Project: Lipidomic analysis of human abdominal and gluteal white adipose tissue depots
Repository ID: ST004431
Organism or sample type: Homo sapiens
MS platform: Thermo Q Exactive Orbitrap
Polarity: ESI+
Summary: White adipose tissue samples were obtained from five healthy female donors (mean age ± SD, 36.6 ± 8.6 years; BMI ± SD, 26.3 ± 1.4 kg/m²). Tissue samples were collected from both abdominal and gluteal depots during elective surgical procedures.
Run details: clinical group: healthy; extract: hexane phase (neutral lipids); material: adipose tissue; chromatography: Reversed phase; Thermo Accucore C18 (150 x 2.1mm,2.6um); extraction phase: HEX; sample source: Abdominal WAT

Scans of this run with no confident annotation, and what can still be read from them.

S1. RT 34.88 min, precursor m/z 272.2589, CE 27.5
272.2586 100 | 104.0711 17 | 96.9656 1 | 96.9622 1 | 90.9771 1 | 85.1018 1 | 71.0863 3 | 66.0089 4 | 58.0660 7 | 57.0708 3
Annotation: Main product ions: 104.0711 C4H10NO2+, 58.0660 C3H8N+. [M+H]+ of C16H33NO2; a weak lead is 2-(Dodecyldimethylammonio)acetate, CCCCCCCCCCCC[N+](C)(C)CC(=O)[O-] or something close to it. Likely class: Carboxylic acids and derivatives.
Structure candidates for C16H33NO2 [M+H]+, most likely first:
  2-(Dodecyldimethylammonio)acetate, CCCCCCCCCCCC[N+](C)(C)CC(=O)[O-] (0.67)
  none of these (0.33)

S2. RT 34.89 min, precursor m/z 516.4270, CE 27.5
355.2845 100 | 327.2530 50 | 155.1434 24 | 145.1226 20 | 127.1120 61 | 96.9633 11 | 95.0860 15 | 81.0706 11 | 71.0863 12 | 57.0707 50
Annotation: Fragments: 127.1120 C8H15O+, 57.0707 C4H9+. Composition C29H58NO6+; not identified further. Likely class: Glycerolipids.

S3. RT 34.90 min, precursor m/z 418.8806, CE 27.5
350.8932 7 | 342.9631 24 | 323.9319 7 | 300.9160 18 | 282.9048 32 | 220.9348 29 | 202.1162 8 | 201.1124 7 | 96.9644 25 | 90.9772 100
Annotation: Likely inorganic or metal-containing ion.

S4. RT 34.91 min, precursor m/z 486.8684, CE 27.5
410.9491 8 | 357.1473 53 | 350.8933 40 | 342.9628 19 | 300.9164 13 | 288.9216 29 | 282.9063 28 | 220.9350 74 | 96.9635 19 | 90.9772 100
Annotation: Likely inorganic or metal-containing ion.

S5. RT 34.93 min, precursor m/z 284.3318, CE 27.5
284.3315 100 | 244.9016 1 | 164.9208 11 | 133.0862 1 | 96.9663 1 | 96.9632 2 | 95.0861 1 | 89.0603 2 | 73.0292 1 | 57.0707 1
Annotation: Tentative composition C19H42N+. The call may need more than this one scan.

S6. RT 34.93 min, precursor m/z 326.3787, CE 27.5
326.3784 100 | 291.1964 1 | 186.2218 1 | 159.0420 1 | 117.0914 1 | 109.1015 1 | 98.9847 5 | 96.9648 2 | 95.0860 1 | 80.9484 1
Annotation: Tentative composition C22H48N+. The call may need more than this one scan.

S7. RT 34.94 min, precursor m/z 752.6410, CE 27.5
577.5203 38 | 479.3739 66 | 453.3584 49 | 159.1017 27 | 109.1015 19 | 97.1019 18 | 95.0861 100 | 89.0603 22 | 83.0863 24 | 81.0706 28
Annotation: Fragment formulas: 577.5203 C37H69O4+, 479.3739 C29H51O5+, 453.3584 C27H49O5+, 95.0861 C7H11+. Tentative composition C45H86NO7+.

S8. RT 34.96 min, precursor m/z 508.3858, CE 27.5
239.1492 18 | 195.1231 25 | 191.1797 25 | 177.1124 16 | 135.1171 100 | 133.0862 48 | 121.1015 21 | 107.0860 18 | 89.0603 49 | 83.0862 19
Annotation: Assigned ions: 239.1492 C10H23O6+, 195.1231 C8H19O5+, 191.1797 C14H23+, 133.0862 C6H13O3+, 89.0603 C4H9O2+, 83.0862 C6H11+. C26H54NO8+; most likely C26H50O8 as [M+NH4]+. No structure assigned.

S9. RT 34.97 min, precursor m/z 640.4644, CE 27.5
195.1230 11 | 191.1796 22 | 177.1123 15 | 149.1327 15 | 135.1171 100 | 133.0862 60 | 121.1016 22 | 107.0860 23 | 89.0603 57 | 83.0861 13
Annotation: Tentative composition C32H66NO11+. The call may need more than this one scan.

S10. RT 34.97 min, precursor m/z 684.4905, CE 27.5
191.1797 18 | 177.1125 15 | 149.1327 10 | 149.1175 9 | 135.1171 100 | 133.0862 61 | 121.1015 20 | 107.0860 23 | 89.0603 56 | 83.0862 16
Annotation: Fragments: 133.0862 C6H13O3+, 89.0603 C4H9O2+. C34H70NO12+; most likely C34H66O12 as [M+NH4]+. No structure assigned.
Structure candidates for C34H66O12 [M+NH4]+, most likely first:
  CC(C)CC(C)(C#CC(C)(CC(C)C)OCCOCCOCCOCCOCCO)OCCOCCOCCOCCOCCO (0.21)
  none of these (0.79)

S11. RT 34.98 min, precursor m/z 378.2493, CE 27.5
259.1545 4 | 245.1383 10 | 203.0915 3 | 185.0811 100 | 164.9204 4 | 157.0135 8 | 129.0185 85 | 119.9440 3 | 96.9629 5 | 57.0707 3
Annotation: [M+NH4]+ of C18H32O7, probably Tributyl citrate, CCCCOC(=O)CC(O)(CC(=O)OCCCC)C(=O)OCCCC. Likely class: Carboxylic acids and derivatives.
Structure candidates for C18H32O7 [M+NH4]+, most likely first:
  Tributyl citrate, CCCCOC(=O)CC(O)(CC(=O)OCCCC)C(=O)OCCCC (0.73)
  tris(2-methylpropyl) 2-hydroxypropane-1,2,3-tricarboxylate, CC(C)COC(=O)CC(O)(CC(=O)OCC(C)C)C(=O)OCC(C)C (0.05)
  dibutyl 2-(1-butylperoxyethenyl)-2-hydroxybutanedioate, C=C(OOCCCC)C(O)(CC(=O)OCCCC)C(=O)OCCCC (0.03)
  none of these (0.19)

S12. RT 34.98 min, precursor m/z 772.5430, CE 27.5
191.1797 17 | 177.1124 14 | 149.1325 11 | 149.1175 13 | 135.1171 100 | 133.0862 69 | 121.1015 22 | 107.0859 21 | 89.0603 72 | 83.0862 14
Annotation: Tentative composition C38H78NO14+. The call may need more than this one scan.

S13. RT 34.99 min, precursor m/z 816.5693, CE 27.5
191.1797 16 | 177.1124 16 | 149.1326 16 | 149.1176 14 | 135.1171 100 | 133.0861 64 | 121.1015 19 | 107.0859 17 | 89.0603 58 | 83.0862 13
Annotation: Tentative composition C40H82NO15+. The call may need more than this one scan.
Structure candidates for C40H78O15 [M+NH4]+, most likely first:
  CCCCCCCC(=O)OCCOCCOCCOCCOCCOCCOCCOCCOCCOCCOCCOCCOC(=O)CCCCCCC (0.31)
  CCCCCCCCCC(=O)OCCOCCOCCOCCOCCOCCOCCOCCOCCOCCOCCOCCOC(=O)CCCCC (0.08)
  CCCCC(CC)C(=O)OCCOCCOCCOCCOCCOCCOCCOCCOCCOCCOCCOCCOC(=O)C(CC)CCCC (0.08)
  CCCCCCCC(=O)OCCOCCOCCOCCOCCOCCOCCOCCOCCOCCOCCOCCOC(=O)C(CC)CCCC (0.06)
  none of these (0.47)

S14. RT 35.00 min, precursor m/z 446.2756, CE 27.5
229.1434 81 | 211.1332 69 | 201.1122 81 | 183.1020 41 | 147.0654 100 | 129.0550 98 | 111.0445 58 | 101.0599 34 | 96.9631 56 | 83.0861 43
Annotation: Fragment formulas: 211.1332 C12H19O3+, 201.1122 C10H17O4+, 147.0654 C6H11O4+, 129.0550 C6H9O3+, 111.0445 C6H7O2+, 83.0861 C6H11+. C22H40NO8+; most likely C22H36O8 as [M+NH4]+. No structure assigned.
Structure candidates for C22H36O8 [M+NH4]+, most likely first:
  O=C1CCCCC(=O)OCCCCOC(=O)CCCCC(=O)OCCCCCCO1 (in silico) (0.10)
  CC1(C)COC(=O)CCCCC(=O)OCC(C)(C)COC(=O)CCCCC(=O)OC1 (0.06)
  none of these (0.84)

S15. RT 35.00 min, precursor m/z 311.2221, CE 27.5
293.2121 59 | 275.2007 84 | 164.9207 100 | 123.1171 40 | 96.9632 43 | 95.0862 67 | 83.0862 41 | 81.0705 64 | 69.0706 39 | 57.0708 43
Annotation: Precursor loses H2O to 293.2121, 2 H2O to 275.2007. Fragment formulas: 293.2121 C18H29O3+, 95.0862 C7H11+, 83.0862 C6H11+, 81.0705 C6H9+, 69.0706 C5H9+, 57.0708 C4H9+. Composition C18H31O4+; not identified further.
